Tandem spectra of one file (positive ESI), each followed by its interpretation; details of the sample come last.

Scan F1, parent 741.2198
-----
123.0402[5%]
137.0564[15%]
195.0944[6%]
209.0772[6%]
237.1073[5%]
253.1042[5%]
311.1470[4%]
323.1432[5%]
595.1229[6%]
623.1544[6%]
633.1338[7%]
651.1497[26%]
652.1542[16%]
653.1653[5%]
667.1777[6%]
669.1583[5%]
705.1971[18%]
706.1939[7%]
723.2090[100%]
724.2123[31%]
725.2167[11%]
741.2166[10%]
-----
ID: Ion formula probably C33H41O19+. Elutes at 5.1 min.
Annotated peaks: 741.2166 C33H41O19+ (precursor) | 723.2090 C33H39O18+ (H2O lost) | 705.1971 C33H37O17+ (2 H2O lost) | 669.1583 C29H33O18+ (C4H8O lost) | 667.1777 C30H35O17+ (C3H6O2 lost) | 653.1653 C29H33O17+ (C4H8O2 lost) | 652.1542 C29H32O17+• | 651.1497 C29H31O17+ (C4H10O2 lost) | 623.1544 C28H31O16+ | 595.1229 C26H27O16+ | 311.1470 C16H23O6+ | 253.1042 C13H17O5+

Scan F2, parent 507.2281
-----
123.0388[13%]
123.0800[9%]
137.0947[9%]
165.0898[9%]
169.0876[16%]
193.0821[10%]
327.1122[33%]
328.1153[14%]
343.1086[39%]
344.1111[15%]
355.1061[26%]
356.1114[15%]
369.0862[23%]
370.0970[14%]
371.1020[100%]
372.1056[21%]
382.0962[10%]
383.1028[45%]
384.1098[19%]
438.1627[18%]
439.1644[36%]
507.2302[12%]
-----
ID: Ion formula probably C32H31N2O4+. Elutes at 5.1 min.
Annotated peaks: 371.1020 C22H15N2O4+ | 369.0862 C22H13N2O4+ | 356.1114 C22H16N2O3+• | 355.1061 C22H15N2O3+ | 343.1086 C26H15O+ | 169.0876 C12H11N+• | 165.0898 C10H13O2+ | 137.0947 C9H13O+ | 123.0800 C8H11O+
Chance of each structure for C32H30N2O4 [M+H]+: Asterriquinone, C=CC(C)(C)n1cc(C2=C(O)C(=O)C(c3cn(C(C)(C)C=C)c4ccccc34)=C(O)C2=O)c2ccccc21 0.11 | Demethylasterriquinone B1, C=CC(C)(C)c1[nH]c2ccccc2c1C1=C(O)C(=O)C(c2c[nH]c3c(CC=C(C)C)cccc23)=C(O)C1=O 0.07 | C=CC(C)(C)n1cc(C2=C(O)C(=O)C(c3cc4ccccc4n3C(C)(C)C=C)=C(O)C2=O)c2ccccc21 0.04 | isoARQ, C=CC(C)(C)n1cc(C2=C(O)C(=O)C(c3c(CC=C(C)C)[nH]c4ccccc34)=C(O)C2=O)c2ccccc21 0.03 | none of these 0.75

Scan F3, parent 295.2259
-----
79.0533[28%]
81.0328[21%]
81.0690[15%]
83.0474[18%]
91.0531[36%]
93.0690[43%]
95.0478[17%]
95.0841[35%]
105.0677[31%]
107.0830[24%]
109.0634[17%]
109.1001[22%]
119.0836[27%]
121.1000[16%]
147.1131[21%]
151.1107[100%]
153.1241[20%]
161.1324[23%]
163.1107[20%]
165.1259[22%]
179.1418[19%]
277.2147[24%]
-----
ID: Ion C18H31O3+, likely [M+H]+ of C18H30O3; structure open. Elutes at 5.2 min.
Annotated peaks: 277.2147 C18H29O2+ (H2O lost) | 179.1418 C12H19O+ | 165.1259 C11H17O+ | 163.1107 C11H15O+ | 151.1107 C10H15O+ | 121.1000 C9H13+ | 119.0836 C9H11+ | 109.1001 C8H13+ | 109.0634 C7H9O+ | 95.0841 C7H11+ | 95.0478 C6H7O+ | 93.0690 C7H9+ | 91.0531 C7H7+ | 83.0474 C5H7O+ | 81.0690 C6H9+ | 81.0328 C5H5O+ | 79.0533 C6H7+

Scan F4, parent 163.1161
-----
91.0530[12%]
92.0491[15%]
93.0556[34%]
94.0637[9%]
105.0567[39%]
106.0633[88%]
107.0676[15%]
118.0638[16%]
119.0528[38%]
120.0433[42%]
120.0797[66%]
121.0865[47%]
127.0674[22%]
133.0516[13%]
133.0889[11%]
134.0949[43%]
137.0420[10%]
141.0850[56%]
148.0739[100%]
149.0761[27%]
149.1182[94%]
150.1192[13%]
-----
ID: No confident match or formula. Elutes at 5.2 min.

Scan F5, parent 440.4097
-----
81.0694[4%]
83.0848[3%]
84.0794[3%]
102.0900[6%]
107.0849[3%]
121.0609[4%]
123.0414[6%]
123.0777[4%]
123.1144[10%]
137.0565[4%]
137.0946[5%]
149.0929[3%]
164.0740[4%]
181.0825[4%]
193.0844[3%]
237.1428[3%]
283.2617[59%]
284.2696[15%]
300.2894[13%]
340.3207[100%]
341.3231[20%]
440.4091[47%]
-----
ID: Ion formula probably C27H54NO3+. This scan alone may not settle the call. Elutes at 5.2 min.

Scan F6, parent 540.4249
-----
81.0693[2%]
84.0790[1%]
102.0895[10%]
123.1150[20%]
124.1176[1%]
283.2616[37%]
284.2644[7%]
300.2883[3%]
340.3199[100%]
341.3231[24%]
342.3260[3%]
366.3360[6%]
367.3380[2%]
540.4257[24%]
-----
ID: Ion C31H58NO6+, likely [M+H]+ of C31H57NO6; structure open. Likely class: Fatty Acyls. Elutes at 5.3 min.
Annotated peaks: 540.4257 C31H58NO6+ (precursor) | 366.3360 C23H44NO2+ | 340.3199 C21H42NO2+ | 283.2616 C18H35O2+ | 123.1150 C9H15+ | 102.0895 C5H12NO+
Chance of each structure for C31H57NO6 [M+H]+: CCCCCCCCCCCCCCCC(=O)OCCN1C(C)(C)CC(OC(=O)CCC(=O)O)CC1(C)C (in silico) 0.23 | none of these 0.77

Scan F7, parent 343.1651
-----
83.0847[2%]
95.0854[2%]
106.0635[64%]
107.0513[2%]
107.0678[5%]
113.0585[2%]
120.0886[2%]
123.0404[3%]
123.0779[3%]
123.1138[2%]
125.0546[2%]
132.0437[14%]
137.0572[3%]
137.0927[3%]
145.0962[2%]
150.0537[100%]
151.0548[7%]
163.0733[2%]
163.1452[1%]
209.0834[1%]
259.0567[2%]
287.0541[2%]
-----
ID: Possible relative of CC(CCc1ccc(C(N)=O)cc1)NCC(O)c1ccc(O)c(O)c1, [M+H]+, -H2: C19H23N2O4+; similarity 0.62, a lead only. Elutes at 5.4 min.

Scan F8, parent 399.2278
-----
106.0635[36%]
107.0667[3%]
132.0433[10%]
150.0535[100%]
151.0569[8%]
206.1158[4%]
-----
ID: [M+H]+ of C23H30N2O4; a weak lead is CCCCOC(=O)Nc1ccc(Cc2ccc(NC(=O)OCCCC)cc2)cc1 or something close to it. Likely class: Benzene and substituted derivatives. Elutes at 5.4 min.
Annotated peaks: 206.1158 C12H16NO2+ | 150.0535 C8H8NO2+ | 132.0433 C8H6NO+ | 106.0635 C7H8N+
Chance of each structure for C23H30N2O4 [M+H]+: CCCCOC(=O)Nc1ccc(Cc2ccc(NC(=O)OCCCC)cc2)cc1 0.20 | CC(C)COC(=O)Nc1ccc(Cc2ccc(NC(=O)OCC(C)C)cc2)cc1 0.19 | none of these 0.61

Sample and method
Sample origin: Pseudogymnoascus pannorum
Instrument: impact HD
Preparation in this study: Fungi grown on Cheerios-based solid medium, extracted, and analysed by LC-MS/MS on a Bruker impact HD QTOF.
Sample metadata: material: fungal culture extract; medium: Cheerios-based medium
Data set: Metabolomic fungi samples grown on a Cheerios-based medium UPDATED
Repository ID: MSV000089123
